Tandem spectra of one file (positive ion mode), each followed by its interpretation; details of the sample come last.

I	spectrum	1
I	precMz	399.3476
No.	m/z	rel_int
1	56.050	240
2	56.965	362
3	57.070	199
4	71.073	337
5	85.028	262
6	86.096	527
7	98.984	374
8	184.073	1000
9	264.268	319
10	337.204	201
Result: By mass alone: 86.096 C5H12N+, 85.028 C4H5O2+, 57.070 C4H9+, 56.050 C3H6N+. RT 852 s.

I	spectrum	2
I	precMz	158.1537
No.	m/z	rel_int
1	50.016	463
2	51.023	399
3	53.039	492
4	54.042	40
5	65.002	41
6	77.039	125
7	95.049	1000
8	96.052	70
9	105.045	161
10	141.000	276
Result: No annotation. RT 853 s.

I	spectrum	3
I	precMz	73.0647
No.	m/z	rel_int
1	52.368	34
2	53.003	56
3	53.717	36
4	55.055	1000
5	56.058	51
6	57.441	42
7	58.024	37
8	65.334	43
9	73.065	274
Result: Likely formula C4H8O ([M+H]+, ion C4H9O+). RT 854 s.
Ranked candidates for C4H8O [M+H]+: 0.11 2-methylpropanal, CC(C)C=O | 0.09 Butanone, CCC(C)=O | 0.07 3-Buten-1-ol, C=CCCO | 0.05 Cyclobutanol, OC1CCC1 | 0.04 Tetrahydrofuran, C1CCOC1 | 0.64 other
Peak formulas, by exact mass: 55.055 C4H7+ | 73.065 precursor

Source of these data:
Organism: Homo sapiens
Instrument: Q Exactive
Material: plasma
Clinical group: first episode psychosis
Study: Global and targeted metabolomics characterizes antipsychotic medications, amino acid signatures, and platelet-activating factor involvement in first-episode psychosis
